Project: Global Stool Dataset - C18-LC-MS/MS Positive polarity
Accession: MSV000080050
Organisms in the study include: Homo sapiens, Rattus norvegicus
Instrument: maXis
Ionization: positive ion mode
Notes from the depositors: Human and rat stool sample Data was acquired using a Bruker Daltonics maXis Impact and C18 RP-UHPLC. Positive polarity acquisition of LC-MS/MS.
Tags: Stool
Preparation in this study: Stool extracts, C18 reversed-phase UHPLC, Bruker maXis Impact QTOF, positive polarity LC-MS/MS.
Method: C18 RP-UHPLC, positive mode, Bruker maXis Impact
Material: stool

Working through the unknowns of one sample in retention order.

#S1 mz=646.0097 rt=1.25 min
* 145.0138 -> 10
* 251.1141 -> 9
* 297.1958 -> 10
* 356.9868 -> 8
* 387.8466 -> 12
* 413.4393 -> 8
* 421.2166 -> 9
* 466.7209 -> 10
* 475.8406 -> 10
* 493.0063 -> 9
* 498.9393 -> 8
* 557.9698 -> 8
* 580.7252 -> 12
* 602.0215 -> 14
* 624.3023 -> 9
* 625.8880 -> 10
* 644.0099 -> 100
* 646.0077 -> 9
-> Precursor loses CO2 to 602.0215. Low-mass fragments fit 145.0138 C5H5O5+. Formula: undetermined. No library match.

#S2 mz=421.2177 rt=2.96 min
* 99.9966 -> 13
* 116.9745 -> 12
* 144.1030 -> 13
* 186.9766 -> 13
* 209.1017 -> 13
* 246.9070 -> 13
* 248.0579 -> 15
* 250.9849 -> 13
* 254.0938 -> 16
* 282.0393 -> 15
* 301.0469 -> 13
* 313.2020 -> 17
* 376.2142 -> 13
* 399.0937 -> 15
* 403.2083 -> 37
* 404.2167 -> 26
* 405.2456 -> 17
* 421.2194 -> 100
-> Ion formula probably C21H34NaO7+. This scan alone may not settle the call. Some main peaks are unassigned, so the spectrum may be mixed.

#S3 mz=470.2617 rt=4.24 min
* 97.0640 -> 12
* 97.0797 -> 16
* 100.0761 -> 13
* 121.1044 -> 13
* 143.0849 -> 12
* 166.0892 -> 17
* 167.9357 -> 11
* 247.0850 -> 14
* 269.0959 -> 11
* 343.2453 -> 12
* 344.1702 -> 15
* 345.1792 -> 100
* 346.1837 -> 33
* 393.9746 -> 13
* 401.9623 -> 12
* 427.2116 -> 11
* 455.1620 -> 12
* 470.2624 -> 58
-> Low-mass fragments fit 143.0849 C11H11+. Formula: undetermined. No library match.

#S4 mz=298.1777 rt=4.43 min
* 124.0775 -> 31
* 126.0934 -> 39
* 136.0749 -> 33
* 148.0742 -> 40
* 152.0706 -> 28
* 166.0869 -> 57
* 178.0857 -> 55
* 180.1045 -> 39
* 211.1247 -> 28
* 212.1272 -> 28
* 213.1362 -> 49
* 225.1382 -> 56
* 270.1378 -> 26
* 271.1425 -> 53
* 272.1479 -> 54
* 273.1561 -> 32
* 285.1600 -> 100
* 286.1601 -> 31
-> Formula: undetermined. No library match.

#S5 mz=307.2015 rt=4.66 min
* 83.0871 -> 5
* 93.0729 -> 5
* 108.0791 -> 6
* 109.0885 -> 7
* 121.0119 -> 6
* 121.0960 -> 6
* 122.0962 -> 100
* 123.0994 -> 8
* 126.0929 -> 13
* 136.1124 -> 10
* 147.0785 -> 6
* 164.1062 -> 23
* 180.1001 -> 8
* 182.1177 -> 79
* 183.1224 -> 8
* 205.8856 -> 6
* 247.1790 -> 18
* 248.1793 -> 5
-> Ion formula probably C17H27N2O3+.
Peaks:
247.1790 = C15H23N2O+ (loss of C2H4O2)
182.1177 = C10H16NO2+
180.1001 = C10H14NO2+
164.1062 = C10H14NO+
136.1124 = C9H14N+
122.0962 = C8H12N+
121.0960 = C4H13N2O2+

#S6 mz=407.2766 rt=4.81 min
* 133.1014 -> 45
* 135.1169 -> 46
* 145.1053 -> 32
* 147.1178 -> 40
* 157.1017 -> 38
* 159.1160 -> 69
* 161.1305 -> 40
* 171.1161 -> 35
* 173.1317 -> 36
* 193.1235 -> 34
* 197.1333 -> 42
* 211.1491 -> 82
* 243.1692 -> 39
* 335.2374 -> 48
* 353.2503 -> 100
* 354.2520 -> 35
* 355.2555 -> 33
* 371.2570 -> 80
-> C24H39O5+; most likely C24H38O5 as [M+H]+. No structure assigned.

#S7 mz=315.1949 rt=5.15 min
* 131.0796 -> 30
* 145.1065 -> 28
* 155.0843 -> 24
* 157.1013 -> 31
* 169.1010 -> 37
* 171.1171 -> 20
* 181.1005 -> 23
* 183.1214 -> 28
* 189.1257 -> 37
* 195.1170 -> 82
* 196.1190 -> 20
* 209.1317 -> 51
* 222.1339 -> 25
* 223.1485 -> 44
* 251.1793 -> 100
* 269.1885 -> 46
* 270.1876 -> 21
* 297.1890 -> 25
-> C20H27O3+; most likely C20H26O3 as [M+H]+. No structure assigned.
Peaks:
269.1885 = C19H25O+ (loss of CH2O2)
251.1793 = C19H23+ (loss of CH2O2 + H2O)
223.1485 = C17H19+ (loss of C3H8O3)
209.1317 = C16H17+
195.1170 = C15H15+
189.1257 = C13H17O+
181.1005 = C14H13+
171.1171 = C13H15+
169.1010 = C13H13+
157.1013 = C12H13+
155.0843 = C12H11+

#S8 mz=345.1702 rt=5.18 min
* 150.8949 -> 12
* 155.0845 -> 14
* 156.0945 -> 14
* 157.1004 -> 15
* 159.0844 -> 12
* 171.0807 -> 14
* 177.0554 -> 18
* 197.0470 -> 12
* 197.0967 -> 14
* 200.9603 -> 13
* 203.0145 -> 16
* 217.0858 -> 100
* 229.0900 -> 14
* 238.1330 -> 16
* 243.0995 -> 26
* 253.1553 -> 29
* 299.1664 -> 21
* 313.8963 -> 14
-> The ion is C20H25O5+. Some main peaks are unassigned, so the spectrum may be mixed.

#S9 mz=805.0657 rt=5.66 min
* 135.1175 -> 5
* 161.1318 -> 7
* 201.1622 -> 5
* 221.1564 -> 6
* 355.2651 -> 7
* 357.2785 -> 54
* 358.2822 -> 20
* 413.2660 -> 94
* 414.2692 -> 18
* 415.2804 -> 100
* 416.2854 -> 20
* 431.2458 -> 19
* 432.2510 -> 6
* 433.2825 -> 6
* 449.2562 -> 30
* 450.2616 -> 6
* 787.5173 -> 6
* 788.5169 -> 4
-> Low-mass fragments fit 161.1318 C12H17+, 135.1175 C10H15+. Formula: undetermined. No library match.

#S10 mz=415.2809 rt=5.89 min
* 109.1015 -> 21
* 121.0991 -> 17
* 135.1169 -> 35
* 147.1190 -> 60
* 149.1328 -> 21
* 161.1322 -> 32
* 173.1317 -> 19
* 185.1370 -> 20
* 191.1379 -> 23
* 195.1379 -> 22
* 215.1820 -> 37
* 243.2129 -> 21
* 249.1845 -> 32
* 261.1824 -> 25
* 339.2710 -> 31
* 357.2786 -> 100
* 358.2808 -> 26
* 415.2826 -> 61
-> Low-mass fragments fit 161.1322 C12H17+, 149.1328 C11H17+, 135.1169 C10H15+, 109.1015 C8H13+. Formula: undetermined. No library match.

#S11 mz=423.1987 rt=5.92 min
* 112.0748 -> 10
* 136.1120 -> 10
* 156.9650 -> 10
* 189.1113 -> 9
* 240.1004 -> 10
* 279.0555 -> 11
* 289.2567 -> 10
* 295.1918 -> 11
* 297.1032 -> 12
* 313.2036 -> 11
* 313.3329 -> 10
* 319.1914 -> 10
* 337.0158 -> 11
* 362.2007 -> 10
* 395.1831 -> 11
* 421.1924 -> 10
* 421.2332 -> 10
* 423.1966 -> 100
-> Ion formula probably C20H32NaO8+. Another ion of the same compound would help confirm this.

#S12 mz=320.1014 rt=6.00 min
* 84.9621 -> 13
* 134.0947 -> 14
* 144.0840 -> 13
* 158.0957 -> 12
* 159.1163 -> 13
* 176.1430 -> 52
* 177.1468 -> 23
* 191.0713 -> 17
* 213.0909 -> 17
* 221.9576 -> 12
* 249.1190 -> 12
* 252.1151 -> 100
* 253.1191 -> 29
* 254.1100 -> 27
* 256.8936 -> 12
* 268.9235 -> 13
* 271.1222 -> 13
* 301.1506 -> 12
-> Low-mass fragments fit 159.1163 C12H15+, 158.0957 C11H12N+. Formula: undetermined. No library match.

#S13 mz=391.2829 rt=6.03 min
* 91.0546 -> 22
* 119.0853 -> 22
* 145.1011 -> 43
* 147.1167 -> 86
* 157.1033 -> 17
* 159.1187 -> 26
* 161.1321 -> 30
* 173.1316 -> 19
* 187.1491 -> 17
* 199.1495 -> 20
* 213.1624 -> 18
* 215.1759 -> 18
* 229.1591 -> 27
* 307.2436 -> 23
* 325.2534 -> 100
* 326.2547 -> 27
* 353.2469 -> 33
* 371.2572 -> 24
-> [M+H]+ of C24H38O4; probably 12-Ketolithocholic acid, CC(CCC(=O)O)C1CCC2C3CCC4CC(O)CCC4(C)C3CC(=O)C12C or a near isomer. Class: Steroids and steroid derivatives.
Peaks:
325.2534 = C23H33O+ (loss of CH6O3)
307.2436 = C23H31+ (loss of CH8O4)
229.1591 = C16H21O+
213.1624 = C16H21+
187.1491 = C14H19+
173.1316 = C13H17+
161.1321 = C12H17+
147.1167 = C11H15+
145.1011 = C11H13+
119.0853 = C9H11+
91.0546 = C7H7+
Chance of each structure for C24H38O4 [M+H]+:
12-Ketolithocholic acid, CC(CCC(=O)O)C1CCC2C3CCC4CC(O)CCC4(C)C3CC(=O)C12C 0.49
7beta-Hydroxy-12-oxo-5beta-cholan-24-oic Acid, CC(CCC(=O)O)C1CCC2C3C(O)CC4CCCCC4(C)C3CC(=O)C12C 0.04
none of these 0.47

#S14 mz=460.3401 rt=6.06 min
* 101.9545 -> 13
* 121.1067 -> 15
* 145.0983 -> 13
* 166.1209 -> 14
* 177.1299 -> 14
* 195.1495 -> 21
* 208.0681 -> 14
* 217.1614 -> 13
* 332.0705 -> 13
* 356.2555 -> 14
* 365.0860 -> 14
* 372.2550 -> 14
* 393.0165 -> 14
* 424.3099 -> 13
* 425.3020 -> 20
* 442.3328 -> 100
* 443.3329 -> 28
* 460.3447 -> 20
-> Ion formula probably C28H46NO4+. Some main peaks are unassigned, so the spectrum may be mixed.

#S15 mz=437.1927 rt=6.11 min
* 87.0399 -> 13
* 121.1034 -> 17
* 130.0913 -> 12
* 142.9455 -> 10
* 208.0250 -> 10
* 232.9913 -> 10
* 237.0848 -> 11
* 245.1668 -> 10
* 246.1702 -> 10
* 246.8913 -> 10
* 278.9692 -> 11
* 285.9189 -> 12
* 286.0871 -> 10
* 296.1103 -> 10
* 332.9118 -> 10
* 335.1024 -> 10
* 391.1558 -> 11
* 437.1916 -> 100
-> Ion formula probably C24H30NaO6+. Another ion of the same compound would help confirm this. Some main peaks are unassigned, so the spectrum may be mixed.
